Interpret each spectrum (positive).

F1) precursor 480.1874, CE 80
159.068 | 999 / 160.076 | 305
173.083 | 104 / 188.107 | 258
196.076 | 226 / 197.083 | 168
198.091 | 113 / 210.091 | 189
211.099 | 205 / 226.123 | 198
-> Formula candidates: C23H30NO10+, score 0.76. Under C23H30NO10+: peaks explained: 226.123 C15H16NO+, 210.091 C14H12NO+, 198.091 C13H12NO+, 196.076 C13H10NO+, 188.107 C12H14NO+, 160.076 C10H10NO+. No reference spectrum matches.

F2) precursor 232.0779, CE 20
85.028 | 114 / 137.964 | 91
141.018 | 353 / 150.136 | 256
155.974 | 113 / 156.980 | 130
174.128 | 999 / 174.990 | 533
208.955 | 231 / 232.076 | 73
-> Formula: undetermined. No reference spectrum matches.

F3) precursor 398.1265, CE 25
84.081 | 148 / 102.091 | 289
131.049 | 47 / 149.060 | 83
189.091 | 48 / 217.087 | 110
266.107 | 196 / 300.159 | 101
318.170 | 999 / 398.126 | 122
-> Best ion formula, uncertain: C18H24NO7S+.
Fragment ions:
- m/z 84.081 C5H10N+
- m/z 102.091 C5H12NO+
- m/z 131.049 C9H7O+
- m/z 149.060 C9H9O2+
- m/z 189.091 C12H13O2+
- m/z 217.087 C13H13O3+
- m/z 266.107 C10H20NO5S+
- m/z 300.159 C18H22NO3+ loss of H2O4S
- m/z 318.170 C18H24NO4+ loss of SO3
- m/z 398.126 C18H24NO7S+ (precursor)

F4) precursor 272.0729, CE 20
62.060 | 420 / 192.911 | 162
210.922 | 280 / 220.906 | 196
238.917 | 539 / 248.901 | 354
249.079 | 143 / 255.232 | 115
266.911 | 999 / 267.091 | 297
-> Fragments with one fitting formula: 62.060 C2H8NO+. Formula: undetermined. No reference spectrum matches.

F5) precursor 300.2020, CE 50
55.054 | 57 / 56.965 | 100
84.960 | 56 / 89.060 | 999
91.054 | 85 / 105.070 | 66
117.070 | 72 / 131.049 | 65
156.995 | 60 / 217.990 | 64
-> [M+NH4]+ of C12H26O7, probably Hexaethylene glycol, OCCOCCOCCOCCOCCOCCO. This scan alone may not settle the call.
Fragment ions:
- m/z 55.054 C4H7+
- m/z 89.060 C4H9O2+ (*CCOCCO)
- m/z 91.054 C7H7+
- m/z 105.070 C8H9+
- m/z 117.070 C9H9+
- m/z 131.049 C9H7O+
Candidates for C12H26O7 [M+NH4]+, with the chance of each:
- Hexaethylene glycol, OCCOCCOCCOCCOCCOCCO, p=0.83
- other, p=0.17

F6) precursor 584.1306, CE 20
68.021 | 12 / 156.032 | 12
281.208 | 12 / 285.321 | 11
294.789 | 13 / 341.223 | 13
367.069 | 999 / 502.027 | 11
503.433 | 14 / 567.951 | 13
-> Formula candidates: C30H22N3O10+, score 0.10. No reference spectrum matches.

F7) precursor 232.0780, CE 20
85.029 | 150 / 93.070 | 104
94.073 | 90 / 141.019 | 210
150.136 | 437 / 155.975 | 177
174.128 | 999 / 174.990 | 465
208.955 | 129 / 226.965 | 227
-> Fragments with one fitting formula: 93.070 C7H9+. Formula: undetermined. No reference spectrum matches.

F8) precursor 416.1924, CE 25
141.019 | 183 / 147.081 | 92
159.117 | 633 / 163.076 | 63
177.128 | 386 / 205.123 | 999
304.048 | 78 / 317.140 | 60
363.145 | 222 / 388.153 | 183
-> Likely formula C19H26O9 ([M+NH4]+, ion C19H30NO9+). This scan alone may not settle the call.
Fragment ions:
- m/z 141.019 C6H5O4+
- m/z 147.081 C10H11O+
- m/z 159.117 C12H15+
- m/z 163.076 C10H11O2+
- m/z 177.128 C12H17O+
- m/z 205.123 C13H17O2+
- m/z 363.145 C19H23O7+ loss of 2 H2O + NH3

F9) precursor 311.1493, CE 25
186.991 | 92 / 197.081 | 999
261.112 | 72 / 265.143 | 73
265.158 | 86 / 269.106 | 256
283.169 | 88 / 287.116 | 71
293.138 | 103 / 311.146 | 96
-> Likely formula C16H22O6 ([M+H]+, ion C16H23O6+).
Fragment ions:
- m/z 197.081 C10H13O4+
- m/z 261.112 C15H17O4+ loss of CH6O2
- m/z 311.146 C16H23O6+ (precursor)
Candidates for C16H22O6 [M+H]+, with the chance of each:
- COc1c(O)c(C)c(CC=C(C)CCC(=O)O)c(O)c1OC, p=0.09
- COc1c(O)c(C)c2c(c1OC)OC(C)(CCC(=O)O)CC2, p=0.03
- other, p=0.88

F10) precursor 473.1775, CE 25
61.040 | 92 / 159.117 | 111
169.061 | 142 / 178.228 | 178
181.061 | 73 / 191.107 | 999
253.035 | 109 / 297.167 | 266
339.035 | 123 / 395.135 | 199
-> Fragments with one fitting formula: 169.061 C7H9N2O3+, 159.117 C12H15+. Formula: undetermined. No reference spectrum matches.

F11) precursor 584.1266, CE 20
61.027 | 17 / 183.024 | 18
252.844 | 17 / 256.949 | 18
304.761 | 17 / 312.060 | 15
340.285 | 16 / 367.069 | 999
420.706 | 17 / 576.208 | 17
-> Formula candidates: C16H32N3O16P2+, score 0.13. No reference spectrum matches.

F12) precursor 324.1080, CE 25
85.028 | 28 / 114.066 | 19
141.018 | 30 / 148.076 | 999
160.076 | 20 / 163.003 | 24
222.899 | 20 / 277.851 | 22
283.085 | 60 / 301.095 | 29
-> Likely formula C15H17NO7 ([M+H]+, ion C15H18NO7+). This scan alone may not settle the call.
Fragment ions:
- m/z 148.076 C9H10NO+

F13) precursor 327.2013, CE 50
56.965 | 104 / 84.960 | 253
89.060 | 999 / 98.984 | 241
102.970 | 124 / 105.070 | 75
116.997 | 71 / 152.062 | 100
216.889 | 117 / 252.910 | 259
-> Tentatively heptaethylene glycol, OCCOCCOCCOCCOCCOCCOCCO (C14H30O8, [M+H]+).

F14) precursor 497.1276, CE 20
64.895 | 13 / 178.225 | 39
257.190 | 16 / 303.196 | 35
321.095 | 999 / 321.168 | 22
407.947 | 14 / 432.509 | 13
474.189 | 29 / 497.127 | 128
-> Best ion formula, uncertain: C20H26NaO13+. This scan alone may not settle the call.
Fragment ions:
- m/z 321.095 C14H18NaO7+
- m/z 497.127 C20H26NaO13+ (precursor)

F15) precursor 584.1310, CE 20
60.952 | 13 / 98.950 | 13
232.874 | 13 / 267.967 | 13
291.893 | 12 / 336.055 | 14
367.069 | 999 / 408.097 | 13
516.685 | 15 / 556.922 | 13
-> Formula candidates: C20H31N3O13PS+, score 0.15. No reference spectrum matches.

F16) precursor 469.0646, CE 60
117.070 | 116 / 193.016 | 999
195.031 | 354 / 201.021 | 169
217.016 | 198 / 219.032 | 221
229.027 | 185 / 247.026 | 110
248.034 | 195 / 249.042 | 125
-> Fragments with one fitting formula: 117.070 C9H9+. Formula: undetermined. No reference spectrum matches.

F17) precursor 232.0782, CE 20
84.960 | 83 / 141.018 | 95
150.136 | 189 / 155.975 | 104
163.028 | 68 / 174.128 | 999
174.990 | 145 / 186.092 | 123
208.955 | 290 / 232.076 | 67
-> Formula: undetermined. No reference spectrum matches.

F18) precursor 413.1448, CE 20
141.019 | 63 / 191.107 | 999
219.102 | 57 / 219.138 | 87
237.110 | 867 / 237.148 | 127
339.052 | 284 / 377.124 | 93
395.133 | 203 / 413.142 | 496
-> Best ion formula, uncertain: C19H25O10+.

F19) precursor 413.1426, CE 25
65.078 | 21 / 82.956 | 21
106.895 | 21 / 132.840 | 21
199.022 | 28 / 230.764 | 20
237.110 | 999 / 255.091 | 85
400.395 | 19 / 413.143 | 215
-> Best ion formula, uncertain: C17H26NaO10+. This scan alone may not settle the call.
Fragment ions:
- m/z 237.110 C11H18NaO4+
- m/z 413.143 C17H26NaO10+ (precursor)

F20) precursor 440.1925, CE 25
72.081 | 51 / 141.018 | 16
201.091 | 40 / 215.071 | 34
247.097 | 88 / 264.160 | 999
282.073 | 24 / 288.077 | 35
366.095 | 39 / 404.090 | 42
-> Likely formula C21H29NO9 ([M+H]+, ion C21H30NO9+). Class: Organooxygen compounds.
Fragment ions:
- m/z 72.081 C4H10N+
- m/z 247.097 C14H15O4+
- m/z 264.160 C15H22NO3+

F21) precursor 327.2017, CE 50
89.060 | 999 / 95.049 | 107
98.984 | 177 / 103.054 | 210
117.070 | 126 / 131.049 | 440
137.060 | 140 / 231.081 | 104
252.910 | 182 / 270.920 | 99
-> Tentatively heptaethylene glycol, OCCOCCOCCOCCOCCOCCOCCO (C14H30O8, [M+H]+).
Fragment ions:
- m/z 89.060 C4H9O2+
- m/z 95.049 C6H7O+
- m/z 103.054 C8H7+
- m/z 117.070 C9H9+
- m/z 131.049 C9H7O+
- m/z 137.060 C8H9O2+
Candidates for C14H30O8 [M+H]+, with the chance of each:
- heptaethylene glycol, OCCOCCOCCOCCOCCOCCOCCO, p=0.62
- other, p=0.38

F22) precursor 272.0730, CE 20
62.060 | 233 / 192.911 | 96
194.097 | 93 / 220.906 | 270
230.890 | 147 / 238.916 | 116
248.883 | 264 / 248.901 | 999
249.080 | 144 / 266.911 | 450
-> Fragments with one fitting formula: 62.060 C2H8NO+. Formula: undetermined. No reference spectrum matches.

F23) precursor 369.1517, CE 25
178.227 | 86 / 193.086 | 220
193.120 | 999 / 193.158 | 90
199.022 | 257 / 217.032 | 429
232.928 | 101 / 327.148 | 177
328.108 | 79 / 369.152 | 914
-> Best ion formula, uncertain: C16H26NaO8+. This scan alone may not settle the call.
Fragment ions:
- m/z 193.086 C11H13O3+
- m/z 193.120 C10H18NaO2+
- m/z 193.158 C13H21O+
- m/z 199.022 C6H8NaO6+
- m/z 217.032 C6H10NaO7+
- m/z 369.152 C16H26NaO8+ (precursor)

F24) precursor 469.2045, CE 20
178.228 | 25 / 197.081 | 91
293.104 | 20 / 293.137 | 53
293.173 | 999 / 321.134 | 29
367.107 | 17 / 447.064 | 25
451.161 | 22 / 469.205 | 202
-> Likely formula C21H34O10 ([M+Na]+, ion C21H34NaO10+).
Fragment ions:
- m/z 197.081 C10H13O4+
- m/z 293.137 C14H22NaO5+
- m/z 293.173 C15H26NaO4+
- m/z 469.205 C21H34NaO10+ (precursor)

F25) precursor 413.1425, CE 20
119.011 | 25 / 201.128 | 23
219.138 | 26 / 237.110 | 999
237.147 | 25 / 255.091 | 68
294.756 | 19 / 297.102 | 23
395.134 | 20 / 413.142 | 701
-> Likely formula C17H26O10 ([M+Na]+, ion C17H26NaO10+).
Fragment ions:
- m/z 237.110 C11H18NaO4+
- m/z 413.142 C17H26NaO10+ (precursor)

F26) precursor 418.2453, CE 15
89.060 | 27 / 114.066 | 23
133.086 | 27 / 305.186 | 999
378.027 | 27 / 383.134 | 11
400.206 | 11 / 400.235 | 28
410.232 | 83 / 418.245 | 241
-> Best ion formula, uncertain: C21H32N5O4+.
Fragment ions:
- m/z 305.186 C17H25N2O3+
- m/z 418.245 C21H32N5O4+ (precursor)

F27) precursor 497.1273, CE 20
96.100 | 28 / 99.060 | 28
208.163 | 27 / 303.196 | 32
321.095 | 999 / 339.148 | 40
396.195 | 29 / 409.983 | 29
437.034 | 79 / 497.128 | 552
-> Best ion formula, uncertain: C20H26NaO13+. This scan alone may not settle the call.
Fragment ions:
- m/z 321.095 C14H18NaO7+
- m/z 497.128 C20H26NaO13+ (precursor)

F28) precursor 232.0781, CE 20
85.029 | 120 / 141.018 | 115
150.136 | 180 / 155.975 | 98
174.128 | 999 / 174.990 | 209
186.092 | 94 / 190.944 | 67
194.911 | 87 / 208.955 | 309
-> Formula: undetermined. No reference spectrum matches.

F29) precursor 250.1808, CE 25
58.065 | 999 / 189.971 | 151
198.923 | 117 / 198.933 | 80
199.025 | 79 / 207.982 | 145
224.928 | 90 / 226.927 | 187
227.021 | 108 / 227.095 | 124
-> Likely formula C15H23NO2 ([M+H]+, ion C15H24NO2+).
Fragment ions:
- m/z 58.065 C3H8N+
Candidates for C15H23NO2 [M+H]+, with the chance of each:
- N,O-Desmethyltramadol, CN(C)CC1CCCCC1(O)c1cccc(O)c1, p=0.43
- COc1cccc(C2(O)CCCC2CN(C)C)c1, p=0.03
- other, p=0.54

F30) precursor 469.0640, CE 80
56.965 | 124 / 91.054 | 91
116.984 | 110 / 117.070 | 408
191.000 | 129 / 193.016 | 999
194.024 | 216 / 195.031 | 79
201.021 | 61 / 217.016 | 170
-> Fragments with one fitting formula: 117.070 C9H9+, 91.054 C7H7+. Formula: undetermined. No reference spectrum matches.

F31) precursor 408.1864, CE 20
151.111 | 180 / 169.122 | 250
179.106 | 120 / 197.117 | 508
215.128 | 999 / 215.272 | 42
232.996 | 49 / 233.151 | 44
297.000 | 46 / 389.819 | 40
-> Likely formula C17H26O10 ([M+NH4]+, ion C17H30NO10+).
Fragment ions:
- m/z 151.111 C10H15O+
- m/z 169.122 C10H17O2+
- m/z 179.106 C11H15O2+
- m/z 197.117 C11H17O3+
- m/z 215.128 C11H19O4+

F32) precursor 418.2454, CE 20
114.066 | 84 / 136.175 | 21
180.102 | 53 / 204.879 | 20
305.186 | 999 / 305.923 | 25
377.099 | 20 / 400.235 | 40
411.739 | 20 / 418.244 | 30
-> Best ion formula, uncertain: C21H32N5O4+.
Fragment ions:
- m/z 114.066 C4H8N3O+
- m/z 180.102 C10H14NO2+
- m/z 305.186 C17H25N2O3+
- m/z 418.244 C21H32N5O4+ (precursor)

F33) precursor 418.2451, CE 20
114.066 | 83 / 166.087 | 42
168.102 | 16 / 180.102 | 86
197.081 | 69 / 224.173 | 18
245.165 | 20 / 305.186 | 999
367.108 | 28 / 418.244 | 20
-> Best ion formula, uncertain: C21H32N5O4+.
Fragment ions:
- m/z 114.066 C4H8N3O+
- m/z 166.087 C9H12NO2+
- m/z 180.102 C10H14NO2+
- m/z 197.081 C10H13O4+
- m/z 305.186 C17H25N2O3+
- m/z 418.244 C21H32N5O4+ (precursor)

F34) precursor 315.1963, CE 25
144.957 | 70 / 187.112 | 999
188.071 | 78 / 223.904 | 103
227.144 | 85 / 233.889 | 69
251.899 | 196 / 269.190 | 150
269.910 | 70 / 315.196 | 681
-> [M+H]+ of C20H26O3; probably CC(C)c1ccc2c(c1)C(=O)CC1C(C)(C(=O)O)CCCC21C or a near isomer.
Fragment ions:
- m/z 187.112 C13H15O+
- m/z 227.144 C16H19O+ loss of C4H8O2
- m/z 269.190 C19H25O+ loss of CH2O2
- m/z 315.196 C20H27O3+ (precursor)
Candidates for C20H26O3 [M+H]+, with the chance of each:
- CC(C)c1ccc2c(c1)C(=O)CC1C(C)(C(=O)O)CCCC21C, p=0.13
- CC(C)c1ccc2c(c1)C(=O)CC1C(C)(OC=O)CCCC21C, p=0.04
- C=CCOc1ccc2c(c1)C1(C)CCCC(C)(C(=O)O)C1CC2, p=0.03
- other, p=0.80

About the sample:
Source given for the study: Homo sapiens
Study: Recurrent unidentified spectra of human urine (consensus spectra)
